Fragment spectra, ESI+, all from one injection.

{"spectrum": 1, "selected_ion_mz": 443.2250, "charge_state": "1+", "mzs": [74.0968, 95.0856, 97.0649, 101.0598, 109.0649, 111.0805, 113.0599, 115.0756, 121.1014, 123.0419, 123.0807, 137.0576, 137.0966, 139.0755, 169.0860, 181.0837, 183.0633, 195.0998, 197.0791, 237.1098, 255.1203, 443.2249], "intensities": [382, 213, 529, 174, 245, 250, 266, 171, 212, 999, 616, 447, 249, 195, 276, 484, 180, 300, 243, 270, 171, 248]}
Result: Best ion formula, uncertain: C20H36NaO9+. This ion alone may not settle the call. Retention 3.7 min.
Peaks:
m/z 443.2249 C20H36NaO9+ (precursor)
m/z 255.1203 C11H20NaO5+ (C9H16O4 lost)
m/z 237.1098 C11H18NaO4+
m/z 197.0791 C8H14NaO4+
m/z 195.0998 C9H16NaO3+
m/z 183.0633 C7H12NaO4+
m/z 181.0837 C8H14NaO3+
m/z 169.0860 C9H13O3+
m/z 139.0755 C8H11O2+
m/z 137.0966 C9H13O+
m/z 137.0576 C6H10NaO2+
m/z 123.0419 C5H8NaO2+
m/z 115.0756 C6H11O2+
m/z 113.0599 C6H9O2+
m/z 111.0805 C7H11O+
m/z 109.0649 C7H9O+
m/z 101.0598 C5H9O2+
m/z 97.0649 C6H9O+
m/z 95.0856 C7H11+

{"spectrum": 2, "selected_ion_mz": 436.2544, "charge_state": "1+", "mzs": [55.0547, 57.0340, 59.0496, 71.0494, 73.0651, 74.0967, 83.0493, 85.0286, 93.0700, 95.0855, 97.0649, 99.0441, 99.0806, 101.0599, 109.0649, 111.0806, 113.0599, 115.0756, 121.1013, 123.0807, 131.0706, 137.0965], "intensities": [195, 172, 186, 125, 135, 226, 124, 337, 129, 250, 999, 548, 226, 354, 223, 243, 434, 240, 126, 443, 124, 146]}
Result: Best ion formula, uncertain: C20H38NO9+. Retention 3.7 min.
Peaks:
m/z 137.0965 C9H13O+
m/z 131.0706 C6H11O3+
m/z 115.0756 C6H11O2+
m/z 113.0599 C6H9O2+
m/z 111.0806 C7H11O+
m/z 109.0649 C7H9O+
m/z 101.0599 C5H9O2+
m/z 99.0806 C6H11O+
m/z 99.0441 C5H7O2+
m/z 97.0649 C6H9O+
m/z 95.0855 C7H11+
m/z 93.0700 C7H9+
m/z 85.0286 C4H5O2+
m/z 83.0493 C5H7O+
m/z 73.0651 C4H9O+
m/z 71.0494 C4H7O+
m/z 59.0496 C3H7O+
m/z 57.0340 C3H5O+
m/z 55.0547 C4H7+

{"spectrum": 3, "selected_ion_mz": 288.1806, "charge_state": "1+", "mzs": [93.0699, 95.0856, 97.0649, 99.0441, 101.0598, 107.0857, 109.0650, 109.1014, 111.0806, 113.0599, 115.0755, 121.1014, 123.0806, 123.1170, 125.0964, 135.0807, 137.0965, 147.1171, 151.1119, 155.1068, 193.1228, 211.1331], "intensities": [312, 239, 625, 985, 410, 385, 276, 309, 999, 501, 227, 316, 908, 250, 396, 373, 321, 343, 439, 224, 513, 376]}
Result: Likely formula C14H22O5 ([M+NH4]+, ion C14H26NO5+). Retention 3.7 min.
Peaks:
m/z 211.1331 C12H19O3+ (C2H7NO2 lost)
m/z 193.1228 C12H17O2+ (C2H9NO3 lost)
m/z 155.1068 C9H15O2+ (C5H11NO3 lost)
m/z 151.1119 C10H15O+ (C4H11NO4 lost)
m/z 147.1171 C11H15+ (C3H11NO5 lost)
m/z 137.0965 C9H13O+ (C5H13NO4 lost)
m/z 135.0807 C9H11O+ (C5H15NO4 lost)
m/z 125.0964 C8H13O+ (C6H13NO4 lost)
m/z 123.1170 C9H15+ (C5H11NO5 lost)
m/z 115.0755 C6H11O2+ (C8H15NO3 lost)
m/z 113.0599 C6H9O2+ (C8H17NO3 lost)
m/z 111.0806 C7H11O+ (C7H15NO4 lost)
m/z 109.1014 C8H13+ (C6H13NO5 lost)
m/z 109.0650 C7H9O+ (C7H17NO4 lost)
m/z 107.0857 C8H11+ (C6H15NO5 lost)
m/z 101.0598 C5H9O2+ (C9H17NO3 lost)
m/z 99.0441 C5H7O2+ (C9H19NO3 lost)
m/z 97.0649 C6H9O+ (C8H17NO4 lost)
m/z 95.0856 C7H11+ (C7H15NO5 lost)
m/z 93.0699 C7H9+ (C7H17NO5 lost)

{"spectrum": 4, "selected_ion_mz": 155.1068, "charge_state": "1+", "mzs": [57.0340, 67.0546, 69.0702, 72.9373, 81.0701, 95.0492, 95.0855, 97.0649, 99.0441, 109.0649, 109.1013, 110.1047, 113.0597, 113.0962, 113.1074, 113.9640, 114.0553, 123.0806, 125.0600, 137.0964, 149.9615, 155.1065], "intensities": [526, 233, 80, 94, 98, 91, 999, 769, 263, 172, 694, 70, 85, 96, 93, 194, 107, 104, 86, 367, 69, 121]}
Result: Likely formula C9H14O2 ([M+H]+, ion C9H15O2+). Retention 3.7 min.
Peaks:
m/z 155.1065 C9H15O2+ (precursor)
m/z 137.0964 C9H13O+ (H2O lost)
m/z 125.0600 C7H9O2+ (C2H6 lost)
m/z 113.0962 C7H13O+ (C2H2O lost)
m/z 113.0597 C6H9O2+ (C3H6 lost)
m/z 109.1013 C8H13+ (CH2O2 lost)
m/z 109.0649 C7H9O+ (C2H6O lost)
m/z 99.0441 C5H7O2+ (C4H8 lost)
m/z 97.0649 C6H9O+ (C3H6O lost)
m/z 95.0855 C7H11+ (C2H4O2 lost)
m/z 95.0492 C6H7O+ (C3H8O lost)
m/z 81.0701 C6H9+ (C3H6O2 lost)
m/z 69.0702 C5H9+ (C4H6O2 lost)
m/z 67.0546 C5H7+ (C4H8O2 lost)
m/z 57.0340 C3H5O+ (C6H10O lost)

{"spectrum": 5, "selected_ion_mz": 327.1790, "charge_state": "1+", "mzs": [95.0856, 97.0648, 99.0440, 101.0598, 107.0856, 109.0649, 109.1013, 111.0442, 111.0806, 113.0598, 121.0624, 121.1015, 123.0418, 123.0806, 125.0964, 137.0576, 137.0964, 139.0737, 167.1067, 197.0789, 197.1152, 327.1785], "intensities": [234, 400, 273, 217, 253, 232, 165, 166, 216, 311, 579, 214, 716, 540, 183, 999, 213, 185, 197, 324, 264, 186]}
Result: Small ions: 137.0964 C9H13O+, 125.0964 C8H13O+, 113.0598 C6H9O2+, 111.0806 C7H11O+, 111.0442 C6H7O2+, 109.1013 C8H13+, 109.0649 C7H9O+, 107.0856 C8H11+, 101.0598 C5H9O2+, 99.0440 C5H7O2+, 97.0648 C6H9O+, 95.0856 C7H11+. Formula: undetermined. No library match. Retention 3.8 min.

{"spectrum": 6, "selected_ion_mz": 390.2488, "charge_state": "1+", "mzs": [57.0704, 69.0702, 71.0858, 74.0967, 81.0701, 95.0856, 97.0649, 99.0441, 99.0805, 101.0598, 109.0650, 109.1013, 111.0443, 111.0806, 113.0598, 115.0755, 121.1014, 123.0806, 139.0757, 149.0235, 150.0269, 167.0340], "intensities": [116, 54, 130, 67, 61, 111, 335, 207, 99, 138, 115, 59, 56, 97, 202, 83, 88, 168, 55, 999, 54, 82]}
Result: Best ion formula, uncertain: C19H36NO7+. A better scan would help confirm this. Retention 3.9 min.
Peaks:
m/z 167.0340 C8H7O4+
m/z 149.0235 C8H5O3+
m/z 139.0757 C8H11O2+
m/z 115.0755 C6H11O2+
m/z 113.0598 C6H9O2+
m/z 111.0806 C7H11O+
m/z 111.0443 C6H7O2+
m/z 109.1013 C8H13+
m/z 109.0650 C7H9O+
m/z 101.0598 C5H9O2+
m/z 99.0805 C6H11O+
m/z 99.0441 C5H7O2+
m/z 97.0649 C6H9O+
m/z 95.0856 C7H11+
m/z 81.0701 C6H9+
m/z 71.0858 C5H11+
m/z 69.0702 C5H9+
m/z 57.0704 C4H9+

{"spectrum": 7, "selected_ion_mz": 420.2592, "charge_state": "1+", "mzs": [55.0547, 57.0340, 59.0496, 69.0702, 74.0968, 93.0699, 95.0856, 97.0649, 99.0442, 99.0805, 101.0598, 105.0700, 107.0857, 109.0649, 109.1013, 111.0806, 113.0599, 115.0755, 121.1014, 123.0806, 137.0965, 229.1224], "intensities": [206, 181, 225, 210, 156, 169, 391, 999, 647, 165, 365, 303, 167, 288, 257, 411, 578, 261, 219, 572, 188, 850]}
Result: Likely formula C20H34O8 ([M+NH4]+, ion C20H38NO8+). Retention 3.9 min.
Peaks:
m/z 229.1224 C15H17O2+ (C5H21NO6 lost)
m/z 137.0965 C9H13O+
m/z 115.0755 C6H11O2+
m/z 113.0599 C6H9O2+
m/z 111.0806 C7H11O+
m/z 109.1013 C8H13+
m/z 109.0649 C7H9O+
m/z 107.0857 C8H11+
m/z 105.0700 C8H9+
m/z 101.0598 C5H9O2+
m/z 99.0805 C6H11O+
m/z 99.0442 C5H7O2+
m/z 97.0649 C6H9O+
m/z 95.0856 C7H11+
m/z 93.0699 C7H9+
m/z 69.0702 C5H9+
m/z 59.0496 C3H7O+
m/z 57.0340 C3H5O+
m/z 55.0547 C4H7+

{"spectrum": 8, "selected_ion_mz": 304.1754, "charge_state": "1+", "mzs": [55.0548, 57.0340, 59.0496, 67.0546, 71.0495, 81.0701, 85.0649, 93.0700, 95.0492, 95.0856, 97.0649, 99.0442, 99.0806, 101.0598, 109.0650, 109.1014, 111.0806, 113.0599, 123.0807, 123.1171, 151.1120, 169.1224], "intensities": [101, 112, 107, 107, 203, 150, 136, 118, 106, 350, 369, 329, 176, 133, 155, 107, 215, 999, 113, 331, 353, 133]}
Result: Best ion formula, uncertain: C14H26NO6+. Retention 3.9 min.
Peaks:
m/z 169.1224 C10H17O2+ (C4H9NO4 lost)
m/z 151.1120 C10H15O+ (C4H11NO5 lost)
m/z 123.1171 C9H15+ (C5H11NO6 lost)
m/z 113.0599 C6H9O2+ (C8H17NO4 lost)
m/z 111.0806 C7H11O+ (C7H15NO5 lost)
m/z 109.1014 C8H13+ (C6H13NO6 lost)
m/z 109.0650 C7H9O+ (C7H17NO5 lost)
m/z 101.0598 C5H9O2+
m/z 99.0806 C6H11O+
m/z 99.0442 C5H7O2+
m/z 97.0649 C6H9O+
m/z 95.0856 C7H11+
m/z 95.0492 C6H7O+
m/z 93.0700 C7H9+
m/z 85.0649 C5H9O+
m/z 81.0701 C6H9+
m/z 71.0495 C4H7O+
m/z 67.0546 C5H7+
m/z 59.0496 C3H7O+
m/z 57.0340 C3H5O+
m/z 55.0548 C4H7+

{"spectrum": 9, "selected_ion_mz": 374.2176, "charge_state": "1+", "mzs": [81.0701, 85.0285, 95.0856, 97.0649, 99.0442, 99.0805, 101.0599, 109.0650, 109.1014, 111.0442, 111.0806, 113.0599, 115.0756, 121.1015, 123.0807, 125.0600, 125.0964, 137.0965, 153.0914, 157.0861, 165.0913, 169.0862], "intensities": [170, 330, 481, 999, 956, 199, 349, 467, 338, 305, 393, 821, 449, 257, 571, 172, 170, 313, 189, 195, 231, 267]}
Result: Likely formula C18H28O7 ([M+NH4]+, ion C18H32NO7+). Retention 3.9 min.
Peaks:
m/z 169.0862 C9H13O3+
m/z 165.0913 C10H13O2+
m/z 157.0861 C8H13O3+
m/z 153.0914 C9H13O2+
m/z 137.0965 C9H13O+
m/z 125.0964 C8H13O+
m/z 125.0600 C7H9O2+
m/z 115.0756 C6H11O2+
m/z 113.0599 C6H9O2+
m/z 111.0806 C7H11O+
m/z 111.0442 C6H7O2+
m/z 109.1014 C8H13+
m/z 109.0650 C7H9O+
m/z 101.0599 C5H9O2+
m/z 99.0805 C6H11O+
m/z 99.0442 C5H7O2+
m/z 97.0649 C6H9O+
m/z 95.0856 C7H11+
m/z 85.0285 C4H5O2+
m/z 81.0701 C6H9+

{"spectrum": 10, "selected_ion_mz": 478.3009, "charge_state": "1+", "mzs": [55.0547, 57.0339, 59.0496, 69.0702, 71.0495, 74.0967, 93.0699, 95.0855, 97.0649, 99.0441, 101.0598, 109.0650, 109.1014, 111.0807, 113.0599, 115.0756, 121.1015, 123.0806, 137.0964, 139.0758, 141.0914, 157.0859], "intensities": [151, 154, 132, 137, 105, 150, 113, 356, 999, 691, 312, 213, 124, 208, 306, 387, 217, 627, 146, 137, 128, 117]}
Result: Likely formula C23H40O9 ([M+NH4]+, ion C23H44NO9+). Retention 3.9 min.
Peaks:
m/z 157.0859 C8H13O3+
m/z 141.0914 C8H13O2+
m/z 139.0758 C8H11O2+
m/z 137.0964 C9H13O+
m/z 115.0756 C6H11O2+
m/z 113.0599 C6H9O2+
m/z 111.0807 C7H11O+
m/z 109.1014 C8H13+
m/z 109.0650 C7H9O+
m/z 101.0598 C5H9O2+
m/z 99.0441 C5H7O2+
m/z 97.0649 C6H9O+
m/z 95.0855 C7H11+
m/z 93.0699 C7H9+
m/z 71.0495 C4H7O+
m/z 69.0702 C5H9+
m/z 59.0496 C3H7O+
m/z 57.0339 C3H5O+
m/z 55.0547 C4H7+

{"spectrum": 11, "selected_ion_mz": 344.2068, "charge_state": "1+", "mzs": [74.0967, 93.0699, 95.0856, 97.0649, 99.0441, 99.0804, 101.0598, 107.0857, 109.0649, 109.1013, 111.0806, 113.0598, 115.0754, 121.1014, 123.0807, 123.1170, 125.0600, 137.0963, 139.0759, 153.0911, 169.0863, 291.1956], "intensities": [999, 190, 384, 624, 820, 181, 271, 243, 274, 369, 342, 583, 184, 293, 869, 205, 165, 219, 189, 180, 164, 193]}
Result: Best ion formula, uncertain: C17H30NO6+. Retention 4.0 min.
Peaks:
m/z 169.0863 C9H13O3+ (C8H17NO3 lost)
m/z 153.0911 C9H13O2+ (C8H17NO4 lost)
m/z 139.0759 C8H11O2+
m/z 137.0963 C9H13O+
m/z 125.0600 C7H9O2+
m/z 123.1170 C9H15+
m/z 115.0754 C6H11O2+
m/z 113.0598 C6H9O2+
m/z 111.0806 C7H11O+
m/z 109.1013 C8H13+
m/z 109.0649 C7H9O+
m/z 107.0857 C8H11+
m/z 101.0598 C5H9O2+
m/z 99.0804 C6H11O+
m/z 99.0441 C5H7O2+
m/z 97.0649 C6H9O+
m/z 95.0856 C7H11+
m/z 93.0699 C7H9+

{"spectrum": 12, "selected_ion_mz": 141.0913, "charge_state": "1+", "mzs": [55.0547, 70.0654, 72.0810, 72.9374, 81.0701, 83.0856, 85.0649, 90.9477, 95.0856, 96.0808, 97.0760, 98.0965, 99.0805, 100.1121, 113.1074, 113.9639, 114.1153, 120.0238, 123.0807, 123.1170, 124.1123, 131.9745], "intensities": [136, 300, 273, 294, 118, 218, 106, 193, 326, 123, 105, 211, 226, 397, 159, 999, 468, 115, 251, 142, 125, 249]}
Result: Precursor loses C2H2O to 99.0805, CH2O2 to 95.0856, C2H4O2 to 81.0701. Small ions: 99.0805 C6H11O+, 97.0760 C5H9N2+, 96.0808 C6H10N+, 95.0856 C7H11+, 85.0649 C5H9O+, 83.0856 C6H11+, 81.0701 C6H9+, 72.0810 C4H10N+, 70.0654 C4H8N+, 55.0547 C4H7+. Possible markers: 70.0654 (proline immonium). Formula: undetermined. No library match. Retention 4.0 min.

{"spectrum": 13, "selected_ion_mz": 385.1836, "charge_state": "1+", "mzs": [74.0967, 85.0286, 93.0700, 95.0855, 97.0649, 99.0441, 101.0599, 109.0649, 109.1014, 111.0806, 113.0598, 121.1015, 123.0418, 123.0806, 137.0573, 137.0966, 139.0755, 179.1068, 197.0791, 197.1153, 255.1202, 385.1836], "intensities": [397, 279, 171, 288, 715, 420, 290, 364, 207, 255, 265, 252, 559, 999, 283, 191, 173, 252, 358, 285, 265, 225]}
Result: Best ion formula, uncertain: C17H30NaO8+. This ion alone may not settle the call. Retention 4.0 min.
Peaks:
m/z 385.1836 C17H30NaO8+ (precursor)
m/z 255.1202 C11H20NaO5+ (C6H10O3 lost)
m/z 197.1153 C9H18NaO3+ (C8H12O5 lost)
m/z 197.0791 C8H14NaO4+ (C9H16O4 lost)
m/z 179.1068 C11H15O2+
m/z 139.0755 C8H11O2+
m/z 137.0966 C9H13O+
m/z 137.0573 C6H10NaO2+
m/z 123.0418 C5H8NaO2+
m/z 113.0598 C6H9O2+
m/z 111.0806 C7H11O+
m/z 109.1014 C8H13+
m/z 109.0649 C7H9O+
m/z 101.0599 C5H9O2+
m/z 99.0441 C5H7O2+
m/z 97.0649 C6H9O+
m/z 95.0855 C7H11+
m/z 93.0700 C7H9+
m/z 85.0286 C4H5O2+

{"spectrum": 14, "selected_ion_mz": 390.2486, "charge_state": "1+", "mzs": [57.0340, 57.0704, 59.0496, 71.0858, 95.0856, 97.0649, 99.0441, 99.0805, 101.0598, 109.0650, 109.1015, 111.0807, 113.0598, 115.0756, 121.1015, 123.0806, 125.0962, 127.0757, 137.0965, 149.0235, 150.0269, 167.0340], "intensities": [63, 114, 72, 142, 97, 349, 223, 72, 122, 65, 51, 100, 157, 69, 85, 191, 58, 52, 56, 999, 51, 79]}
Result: Best ion formula, uncertain: C19H36NO7+. A better scan would help confirm this. Retention 4.0 min.
Peaks:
m/z 167.0340 C8H7O4+
m/z 149.0235 C8H5O3+
m/z 137.0965 C9H13O+
m/z 127.0757 C7H11O2+
m/z 125.0962 C8H13O+
m/z 115.0756 C6H11O2+
m/z 113.0598 C6H9O2+
m/z 111.0807 C7H11O+
m/z 109.1015 C8H13+
m/z 109.0650 C7H9O+
m/z 101.0598 C5H9O2+
m/z 99.0805 C6H11O+
m/z 99.0441 C5H7O2+
m/z 97.0649 C6H9O+
m/z 95.0856 C7H11+
m/z 71.0858 C5H11+
m/z 59.0496 C3H7O+
m/z 57.0704 C4H9+
m/z 57.0340 C3H5O+

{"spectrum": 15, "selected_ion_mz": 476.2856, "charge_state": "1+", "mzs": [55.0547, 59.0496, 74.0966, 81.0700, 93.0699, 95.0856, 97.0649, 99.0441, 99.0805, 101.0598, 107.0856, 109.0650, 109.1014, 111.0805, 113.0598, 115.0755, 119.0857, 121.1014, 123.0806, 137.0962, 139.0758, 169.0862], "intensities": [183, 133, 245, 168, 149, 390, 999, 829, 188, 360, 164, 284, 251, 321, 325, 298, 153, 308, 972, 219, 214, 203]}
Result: Best ion formula, uncertain: C23H42NO9+. Retention 4.1 min.
Peaks:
m/z 169.0862 C9H13O3+
m/z 139.0758 C8H11O2+
m/z 137.0962 C9H13O+
m/z 119.0857 C9H11+
m/z 115.0755 C6H11O2+
m/z 113.0598 C6H9O2+
m/z 111.0805 C7H11O+
m/z 109.1014 C8H13+
m/z 109.0650 C7H9O+
m/z 107.0856 C8H11+
m/z 101.0598 C5H9O2+
m/z 99.0805 C6H11O+
m/z 99.0441 C5H7O2+
m/z 97.0649 C6H9O+
m/z 95.0856 C7H11+
m/z 93.0699 C7H9+
m/z 81.0700 C6H9+
m/z 59.0496 C3H7O+
m/z 55.0547 C4H7+

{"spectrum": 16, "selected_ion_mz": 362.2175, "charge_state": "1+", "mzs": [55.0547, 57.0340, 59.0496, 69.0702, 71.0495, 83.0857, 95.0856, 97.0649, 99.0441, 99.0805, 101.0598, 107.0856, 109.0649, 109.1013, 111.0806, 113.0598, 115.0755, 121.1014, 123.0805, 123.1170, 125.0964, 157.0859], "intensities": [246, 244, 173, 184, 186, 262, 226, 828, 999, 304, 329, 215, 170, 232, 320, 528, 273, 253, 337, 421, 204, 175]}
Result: Likely formula C17H28O7 ([M+NH4]+, ion C17H32NO7+). Retention 4.1 min.
Peaks:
m/z 157.0859 C8H13O3+
m/z 125.0964 C8H13O+
m/z 123.1170 C9H15+
m/z 115.0755 C6H11O2+
m/z 113.0598 C6H9O2+
m/z 111.0806 C7H11O+
m/z 109.1013 C8H13+
m/z 109.0649 C7H9O+
m/z 107.0856 C8H11+
m/z 101.0598 C5H9O2+
m/z 99.0805 C6H11O+
m/z 99.0441 C5H7O2+
m/z 97.0649 C6H9O+
m/z 95.0856 C7H11+
m/z 83.0857 C6H11+
m/z 71.0495 C4H7O+
m/z 69.0702 C5H9+
m/z 59.0496 C3H7O+
m/z 57.0340 C3H5O+
m/z 55.0547 C4H7+

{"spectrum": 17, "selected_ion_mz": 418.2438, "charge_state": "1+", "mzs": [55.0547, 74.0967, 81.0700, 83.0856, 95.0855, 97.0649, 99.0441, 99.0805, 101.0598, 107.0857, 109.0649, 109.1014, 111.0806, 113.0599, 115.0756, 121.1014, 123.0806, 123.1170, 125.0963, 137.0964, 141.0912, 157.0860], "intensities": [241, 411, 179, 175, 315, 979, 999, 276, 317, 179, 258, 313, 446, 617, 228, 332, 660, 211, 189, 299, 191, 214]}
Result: Best ion formula, uncertain: C20H36NO8+. Retention 4.1 min.
Peaks:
m/z 157.0860 C8H13O3+
m/z 141.0912 C8H13O2+
m/z 137.0964 C9H13O+
m/z 125.0963 C8H13O+
m/z 123.1170 C9H15+
m/z 115.0756 C6H11O2+
m/z 113.0599 C6H9O2+
m/z 111.0806 C7H11O+
m/z 109.1014 C8H13+
m/z 109.0649 C7H9O+
m/z 107.0857 C8H11+
m/z 101.0598 C5H9O2+
m/z 99.0805 C6H11O+
m/z 99.0441 C5H7O2+
m/z 97.0649 C6H9O+
m/z 95.0855 C7H11+
m/z 83.0856 C6H11+
m/z 81.0700 C6H9+
m/z 55.0547 C4H7+

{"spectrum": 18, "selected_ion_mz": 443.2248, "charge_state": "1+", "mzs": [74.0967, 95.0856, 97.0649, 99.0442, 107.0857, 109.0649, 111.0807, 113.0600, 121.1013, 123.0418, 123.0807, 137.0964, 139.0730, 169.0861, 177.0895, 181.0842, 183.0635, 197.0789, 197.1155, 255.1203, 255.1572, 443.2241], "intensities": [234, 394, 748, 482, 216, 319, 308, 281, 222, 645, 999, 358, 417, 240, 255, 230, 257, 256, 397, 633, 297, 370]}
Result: Small ions: 137.0964 C9H13O+, 113.0600 C6H9O2+, 111.0807 C7H11O+, 109.0649 C7H9O+, 107.0857 C8H11+, 99.0442 C5H7O2+, 97.0649 C6H9O+, 95.0856 C7H11+, 74.0967 C4H12N+. Formula: undetermined. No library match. Retention 4.1 min.

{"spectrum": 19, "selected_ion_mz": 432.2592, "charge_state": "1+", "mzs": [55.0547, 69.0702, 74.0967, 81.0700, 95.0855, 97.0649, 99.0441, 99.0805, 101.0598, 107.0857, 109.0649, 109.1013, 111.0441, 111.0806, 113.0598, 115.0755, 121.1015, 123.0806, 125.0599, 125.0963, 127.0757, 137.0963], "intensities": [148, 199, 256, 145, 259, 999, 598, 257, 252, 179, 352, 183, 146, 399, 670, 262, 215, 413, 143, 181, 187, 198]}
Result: Best ion formula, uncertain: C21H38NO8+. Retention 4.2 min.
Peaks:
m/z 137.0963 C9H13O+
m/z 127.0757 C7H11O2+
m/z 125.0963 C8H13O+
m/z 125.0599 C7H9O2+
m/z 115.0755 C6H11O2+
m/z 113.0598 C6H9O2+
m/z 111.0806 C7H11O+
m/z 111.0441 C6H7O2+
m/z 109.1013 C8H13+
m/z 109.0649 C7H9O+
m/z 107.0857 C8H11+
m/z 101.0598 C5H9O2+
m/z 99.0805 C6H11O+
m/z 99.0441 C5H7O2+
m/z 97.0649 C6H9O+
m/z 95.0855 C7H11+
m/z 81.0700 C6H9+
m/z 69.0702 C5H9+
m/z 55.0547 C4H7+

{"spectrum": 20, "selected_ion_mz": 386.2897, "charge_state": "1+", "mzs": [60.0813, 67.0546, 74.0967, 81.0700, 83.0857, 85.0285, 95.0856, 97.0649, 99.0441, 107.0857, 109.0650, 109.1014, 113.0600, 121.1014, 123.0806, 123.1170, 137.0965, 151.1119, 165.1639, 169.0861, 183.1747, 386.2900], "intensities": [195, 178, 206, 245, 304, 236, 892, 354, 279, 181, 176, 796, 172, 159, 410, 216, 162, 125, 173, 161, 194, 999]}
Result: Likely formula C21H39NO5 ([M+H]+, ion C21H40NO5+). Retention 4.3 min.
Peaks:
m/z 386.2900 C21H40NO5+ (precursor)
m/z 183.1747 C12H23O+
m/z 169.0861 C9H13O3+
m/z 165.1639 C12H21+
m/z 151.1119 C10H15O+
m/z 137.0965 C9H13O+
m/z 123.1170 C9H15+
m/z 113.0600 C6H9O2+
m/z 109.1014 C8H13+
m/z 109.0650 C7H9O+
m/z 107.0857 C8H11+
m/z 99.0441 C5H7O2+
m/z 97.0649 C6H9O+
m/z 95.0856 C7H11+
m/z 85.0285 C4H5O2+
m/z 83.0857 C6H11+
m/z 81.0700 C6H9+
m/z 74.0967 C4H12N+
m/z 67.0546 C5H7+
m/z 60.0813 C3H10N+

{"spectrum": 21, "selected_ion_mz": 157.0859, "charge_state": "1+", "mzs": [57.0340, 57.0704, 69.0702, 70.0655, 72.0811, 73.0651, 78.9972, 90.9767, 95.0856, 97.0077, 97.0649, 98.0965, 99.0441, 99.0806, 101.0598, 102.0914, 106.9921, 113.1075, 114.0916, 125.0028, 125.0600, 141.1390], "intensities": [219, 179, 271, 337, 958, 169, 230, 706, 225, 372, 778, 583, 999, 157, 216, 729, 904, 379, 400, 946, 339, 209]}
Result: Precursor loses CH4O to 125.0600, C2H4O2 to 97.0649. Small ions: 125.0600 C7H9O2+, 101.0598 C5H9O2+, 99.0806 C6H11O+, 99.0441 C5H7O2+, 97.0649 C6H9O+, 95.0856 C7H11+, 73.0651 C4H9O+, 69.0702 C5H9+, 57.0704 C4H9+, 57.0340 C3H5O+. Formula: undetermined. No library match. Retention 4.3 min.

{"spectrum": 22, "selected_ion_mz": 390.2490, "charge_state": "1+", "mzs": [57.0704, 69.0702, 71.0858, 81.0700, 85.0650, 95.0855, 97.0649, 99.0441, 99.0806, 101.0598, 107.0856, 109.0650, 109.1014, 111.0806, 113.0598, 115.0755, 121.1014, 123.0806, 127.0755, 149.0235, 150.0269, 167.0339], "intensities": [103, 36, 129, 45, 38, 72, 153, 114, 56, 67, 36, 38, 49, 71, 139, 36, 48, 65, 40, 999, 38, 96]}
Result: Best ion formula, uncertain: C19H36NO7+. This ion alone may not settle the call. Retention 4.3 min.
Peaks:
m/z 167.0339 C8H7O4+
m/z 149.0235 C8H5O3+
m/z 127.0755 C7H11O2+
m/z 113.0598 C6H9O2+
m/z 111.0806 C7H11O+
m/z 109.1014 C8H13+
m/z 101.0598 C5H9O2+
m/z 99.0806 C6H11O+
m/z 99.0441 C5H7O2+
m/z 97.0649 C6H9O+
m/z 95.0855 C7H11+
m/z 81.0700 C6H9+
m/z 71.0858 C5H11+
m/z 57.0704 C4H9+

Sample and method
Source: Mus musculus
Instrument: Q Exactive
Material: feces
Treatment: mono-colonized with Lactobacillus reuteri
Dataset: Mono-Colonized GF Reporter Mice
MassIVE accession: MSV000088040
